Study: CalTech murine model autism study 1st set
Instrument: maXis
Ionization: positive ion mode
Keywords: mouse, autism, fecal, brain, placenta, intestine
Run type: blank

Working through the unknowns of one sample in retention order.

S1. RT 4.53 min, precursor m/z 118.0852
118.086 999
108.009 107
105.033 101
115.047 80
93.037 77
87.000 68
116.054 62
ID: Tentative composition C5H12NO2+. This scan alone may not settle the call.

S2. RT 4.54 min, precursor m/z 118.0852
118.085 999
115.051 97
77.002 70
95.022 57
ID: Tentative composition C5H12NO2+. This scan alone may not settle the call.

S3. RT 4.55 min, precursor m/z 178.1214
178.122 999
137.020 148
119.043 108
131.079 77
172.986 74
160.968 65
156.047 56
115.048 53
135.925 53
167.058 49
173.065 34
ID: Tentative composition C11H16NO+. This scan alone may not settle the call.

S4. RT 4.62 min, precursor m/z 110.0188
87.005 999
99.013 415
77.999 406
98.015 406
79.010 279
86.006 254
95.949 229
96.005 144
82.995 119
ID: Likely magnesium adduct ion: MgC2H7O2Na+. Estimated probability 0.81.

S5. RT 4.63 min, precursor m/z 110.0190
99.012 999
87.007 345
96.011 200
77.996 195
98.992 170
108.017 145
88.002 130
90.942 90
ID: Likely magnesium adduct ion: MgC2H7O2Na+. Estimated probability 0.81.

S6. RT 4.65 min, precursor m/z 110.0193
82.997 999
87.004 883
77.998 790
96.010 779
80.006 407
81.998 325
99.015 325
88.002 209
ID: Likely magnesium adduct ion: MgC2H7O2Na+. Estimated probability 0.81.

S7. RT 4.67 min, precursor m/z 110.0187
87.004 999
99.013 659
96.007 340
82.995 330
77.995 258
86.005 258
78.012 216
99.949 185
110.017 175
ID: Likely magnesium adduct ion: MgC2H7O2Na+. Estimated probability 0.81.

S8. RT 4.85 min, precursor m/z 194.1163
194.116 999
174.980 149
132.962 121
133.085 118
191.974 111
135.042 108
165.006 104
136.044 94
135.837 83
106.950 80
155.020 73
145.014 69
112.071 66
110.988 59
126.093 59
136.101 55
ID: Tentative composition C11H16NO2+. This scan alone may not settle the call.

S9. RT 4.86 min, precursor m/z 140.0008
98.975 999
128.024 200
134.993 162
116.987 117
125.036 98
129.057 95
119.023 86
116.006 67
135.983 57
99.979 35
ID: Reads as inorganic or metal-containing ion. Estimated probability 0.80.

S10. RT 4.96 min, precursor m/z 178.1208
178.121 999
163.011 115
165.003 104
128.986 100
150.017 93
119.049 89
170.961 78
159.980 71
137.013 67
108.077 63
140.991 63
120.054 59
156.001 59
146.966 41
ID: Tentative composition C9H17NNaO+. May be an in-source fragment.

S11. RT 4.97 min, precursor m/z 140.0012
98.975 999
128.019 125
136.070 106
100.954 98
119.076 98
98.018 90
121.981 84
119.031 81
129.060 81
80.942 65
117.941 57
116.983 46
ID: Tentative composition C2H6NO4S+. This scan alone may not settle the call. Estimated probability 0.73.
Annotated peaks: 98.975: H3O4S+ (loss of C2H3N)

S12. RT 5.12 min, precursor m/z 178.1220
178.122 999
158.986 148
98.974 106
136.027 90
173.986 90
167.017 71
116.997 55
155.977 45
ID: Tentative composition C11H16NO+. This scan alone may not settle the call.

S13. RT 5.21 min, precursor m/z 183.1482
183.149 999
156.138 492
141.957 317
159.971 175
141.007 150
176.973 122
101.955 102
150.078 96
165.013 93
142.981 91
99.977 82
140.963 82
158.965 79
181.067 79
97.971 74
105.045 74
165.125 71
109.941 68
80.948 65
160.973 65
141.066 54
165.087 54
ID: The ion is C10H19N2O+. This scan alone may not settle the call.

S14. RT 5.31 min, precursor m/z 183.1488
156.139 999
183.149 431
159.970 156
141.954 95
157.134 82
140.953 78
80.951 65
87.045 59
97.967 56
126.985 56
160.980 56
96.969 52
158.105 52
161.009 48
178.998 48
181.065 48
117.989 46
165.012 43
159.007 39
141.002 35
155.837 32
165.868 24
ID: The ion is C10H19N2O+. This scan alone may not settle the call.

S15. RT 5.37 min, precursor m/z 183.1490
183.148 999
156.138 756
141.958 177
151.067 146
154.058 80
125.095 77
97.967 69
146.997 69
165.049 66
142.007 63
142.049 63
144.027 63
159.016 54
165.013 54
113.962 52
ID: Ion C10H19N2O+, likely [M+H]+ of C10H18N2O; structure open. This scan alone may not settle the call. Estimated probability 0.86.
Annotated peaks: 125.095: C8H13O+ (loss of C2H6N2); 156.138: C9H18NO+ (loss of HCN); 183.148: C10H19N2O+ precursor

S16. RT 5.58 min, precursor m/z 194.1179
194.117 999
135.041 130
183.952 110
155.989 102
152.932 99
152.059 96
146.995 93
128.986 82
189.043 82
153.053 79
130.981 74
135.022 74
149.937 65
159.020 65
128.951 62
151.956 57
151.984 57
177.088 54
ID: Tentative composition C11H16NO2+. This scan alone may not settle the call.

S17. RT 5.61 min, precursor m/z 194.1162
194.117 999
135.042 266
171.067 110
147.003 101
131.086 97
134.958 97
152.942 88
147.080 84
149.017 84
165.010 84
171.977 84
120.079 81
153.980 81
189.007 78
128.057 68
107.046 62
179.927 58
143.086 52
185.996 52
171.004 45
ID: Tentative composition C11H16NO2+. This scan alone may not settle the call.

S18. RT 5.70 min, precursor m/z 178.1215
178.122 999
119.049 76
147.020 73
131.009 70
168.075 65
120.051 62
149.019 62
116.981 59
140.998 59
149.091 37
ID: Tentative composition C11H16NO+. This scan alone may not settle the call.

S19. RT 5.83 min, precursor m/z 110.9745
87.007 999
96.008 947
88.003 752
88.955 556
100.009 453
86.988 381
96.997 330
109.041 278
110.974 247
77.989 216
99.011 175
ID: No confident match or formula.

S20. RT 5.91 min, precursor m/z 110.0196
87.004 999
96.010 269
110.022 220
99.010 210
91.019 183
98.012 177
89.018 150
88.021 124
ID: Likely magnesium adduct ion: MgC2H7O2Na+. This scan alone may not settle the call. Estimated probability 0.79.

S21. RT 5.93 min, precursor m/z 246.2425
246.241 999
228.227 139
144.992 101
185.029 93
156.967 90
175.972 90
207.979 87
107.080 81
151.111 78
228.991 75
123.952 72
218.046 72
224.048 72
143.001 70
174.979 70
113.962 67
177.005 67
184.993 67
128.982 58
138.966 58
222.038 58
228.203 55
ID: Tentative composition C14H32NO2+.

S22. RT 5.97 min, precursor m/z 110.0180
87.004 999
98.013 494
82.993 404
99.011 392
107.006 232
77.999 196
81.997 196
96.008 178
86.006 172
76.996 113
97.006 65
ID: Likely magnesium adduct ion: MgC2H7O2Na+. Estimated probability 0.81.
